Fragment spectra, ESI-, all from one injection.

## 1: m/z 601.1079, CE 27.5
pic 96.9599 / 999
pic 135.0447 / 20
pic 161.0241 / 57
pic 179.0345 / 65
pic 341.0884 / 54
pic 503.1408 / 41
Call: Reads as inorganic or metal-containing ion.

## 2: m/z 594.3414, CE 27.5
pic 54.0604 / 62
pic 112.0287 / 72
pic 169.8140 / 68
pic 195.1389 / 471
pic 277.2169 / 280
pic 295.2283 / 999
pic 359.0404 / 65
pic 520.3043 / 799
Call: Assigned ions: 520.3043 C25H47NO8P-, 295.2283 C18H31O3-, 277.2169 C18H29O2-, 195.1389 C12H19O2-. Tentatively the lipid LPC 18:2;O (C26H50NO8P, [M+CH3COO]-).

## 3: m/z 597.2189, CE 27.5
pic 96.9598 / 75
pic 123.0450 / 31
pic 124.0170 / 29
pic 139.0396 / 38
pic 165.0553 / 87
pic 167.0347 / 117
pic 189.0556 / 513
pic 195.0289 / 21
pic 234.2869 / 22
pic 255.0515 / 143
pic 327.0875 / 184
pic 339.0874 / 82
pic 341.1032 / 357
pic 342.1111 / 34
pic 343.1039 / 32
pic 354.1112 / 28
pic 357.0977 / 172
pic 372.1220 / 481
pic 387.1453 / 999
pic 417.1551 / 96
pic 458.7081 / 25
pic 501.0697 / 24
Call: Peaks explained: 387.1453 C21H23O7-, 357.0977 C19H17O7-, 341.1032 C19H17O6-, 327.0875 C18H15O6-, 255.0515 C11H11O7-, 189.0556 C11H9O3-. Likely formula C28H38O14 ([M-H]-, ion C28H37O14-). Class: Lignan glycosides.

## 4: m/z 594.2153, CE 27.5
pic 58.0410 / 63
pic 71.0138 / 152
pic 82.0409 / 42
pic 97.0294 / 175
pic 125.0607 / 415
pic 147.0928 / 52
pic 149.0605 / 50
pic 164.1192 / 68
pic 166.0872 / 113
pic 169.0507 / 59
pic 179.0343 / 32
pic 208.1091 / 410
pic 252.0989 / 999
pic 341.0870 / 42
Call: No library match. Ranked ion formulas (unconfirmed): C23H36N3O15- (100% of fragment height). Fragments with one fitting formula: 125.0607 C7H9O2-, 97.0294 C5H5O2-, 71.0138 C3H3O2-.

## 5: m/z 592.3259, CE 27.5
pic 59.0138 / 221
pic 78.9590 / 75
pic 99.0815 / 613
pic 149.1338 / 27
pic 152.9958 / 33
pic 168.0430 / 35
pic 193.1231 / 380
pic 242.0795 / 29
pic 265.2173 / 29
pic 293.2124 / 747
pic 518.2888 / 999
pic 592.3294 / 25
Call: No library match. Ranked ion formulas (unconfirmed): C28H51NO10P- (86% of fragment height). If right, neutral C28H52NO10P, [M-H]-. Fragments with one fitting formula: 99.0815 C6H11O-, 59.0138 C2H3O2-.

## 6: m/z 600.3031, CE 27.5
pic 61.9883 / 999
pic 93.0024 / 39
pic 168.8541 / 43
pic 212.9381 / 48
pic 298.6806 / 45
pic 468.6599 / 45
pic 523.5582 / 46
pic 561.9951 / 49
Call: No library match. Ranked ion formulas (unconfirmed): C29H46NO12- (40% of fragment height).

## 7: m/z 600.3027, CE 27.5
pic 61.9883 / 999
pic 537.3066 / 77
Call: Best ion formula, uncertain: C29H46NO12-.

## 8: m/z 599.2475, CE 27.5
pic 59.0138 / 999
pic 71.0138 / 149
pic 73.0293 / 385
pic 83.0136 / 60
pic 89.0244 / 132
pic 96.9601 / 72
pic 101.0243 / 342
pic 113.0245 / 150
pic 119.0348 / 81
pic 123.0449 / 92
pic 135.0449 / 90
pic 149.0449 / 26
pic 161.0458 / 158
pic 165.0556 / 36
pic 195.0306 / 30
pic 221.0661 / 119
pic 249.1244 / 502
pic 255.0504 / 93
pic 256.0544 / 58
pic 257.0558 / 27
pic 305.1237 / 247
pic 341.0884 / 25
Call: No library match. Formula: undetermined. Fragments with one fitting formula: 101.0243 C4H5O3-, 73.0293 C3H5O2-, 59.0138 C2H3O2-.

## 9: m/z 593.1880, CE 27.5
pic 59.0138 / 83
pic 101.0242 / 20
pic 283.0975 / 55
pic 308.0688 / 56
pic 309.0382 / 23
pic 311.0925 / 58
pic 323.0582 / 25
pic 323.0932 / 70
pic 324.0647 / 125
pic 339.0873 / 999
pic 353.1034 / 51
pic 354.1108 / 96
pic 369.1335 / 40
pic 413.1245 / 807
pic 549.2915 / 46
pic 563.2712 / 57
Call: Main product ions: 413.1245 C22H21O8-, 339.0873 C19H15O6-, 323.0932 C19H15O5-, 311.0925 C18H15O5-, 283.0975 C17H15O4-, 59.0138 C2H3O2-. Likely formula C28H34O14 ([M-H]-, ion C28H33O14-).

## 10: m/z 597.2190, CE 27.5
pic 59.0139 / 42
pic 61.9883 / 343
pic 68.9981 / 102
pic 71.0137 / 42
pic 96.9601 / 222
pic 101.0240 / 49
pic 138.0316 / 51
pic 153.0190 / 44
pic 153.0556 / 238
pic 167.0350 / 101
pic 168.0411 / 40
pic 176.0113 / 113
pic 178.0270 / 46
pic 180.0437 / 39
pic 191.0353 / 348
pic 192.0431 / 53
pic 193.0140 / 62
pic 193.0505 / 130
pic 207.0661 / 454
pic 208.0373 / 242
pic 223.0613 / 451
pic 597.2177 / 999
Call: Fragment formulas: 223.0613 C11H11O5-, 207.0661 C11H11O4-, 191.0353 C10H7O4-. Best ion formula, uncertain: C28H37O14-.

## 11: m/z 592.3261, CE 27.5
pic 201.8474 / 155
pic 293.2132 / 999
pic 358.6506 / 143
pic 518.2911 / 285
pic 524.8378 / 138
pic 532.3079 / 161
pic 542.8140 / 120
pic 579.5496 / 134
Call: Assigned ions: 518.2911 C25H45NO8P-, 293.2132 C18H29O3-. Best ion formula, uncertain: C28H51NO10P-.

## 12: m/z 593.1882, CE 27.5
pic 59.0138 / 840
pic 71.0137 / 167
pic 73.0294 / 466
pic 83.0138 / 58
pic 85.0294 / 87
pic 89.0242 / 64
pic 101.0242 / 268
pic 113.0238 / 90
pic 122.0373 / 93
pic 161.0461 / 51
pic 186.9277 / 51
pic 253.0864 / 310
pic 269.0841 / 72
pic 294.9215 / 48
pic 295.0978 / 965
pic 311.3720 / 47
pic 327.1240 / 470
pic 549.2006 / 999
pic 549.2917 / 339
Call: Likely formula C28H34O14 ([M-H]-, ion C28H33O14-).

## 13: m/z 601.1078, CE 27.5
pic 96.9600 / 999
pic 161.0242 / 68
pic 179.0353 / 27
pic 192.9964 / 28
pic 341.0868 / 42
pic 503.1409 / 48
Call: Reads as inorganic or metal-containing ion.

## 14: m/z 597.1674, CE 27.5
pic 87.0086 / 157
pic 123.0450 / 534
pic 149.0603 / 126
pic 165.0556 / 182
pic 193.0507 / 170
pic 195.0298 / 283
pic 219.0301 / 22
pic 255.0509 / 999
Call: Best ion formula, uncertain: C23H33O18-. Class: Prenol lipids.

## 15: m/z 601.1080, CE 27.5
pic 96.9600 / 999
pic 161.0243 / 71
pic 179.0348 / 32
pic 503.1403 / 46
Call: Reads as inorganic or metal-containing ion.

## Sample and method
Organism listed for the study: Selaginella moellendorffii
Instrument: Q Exactive
Title: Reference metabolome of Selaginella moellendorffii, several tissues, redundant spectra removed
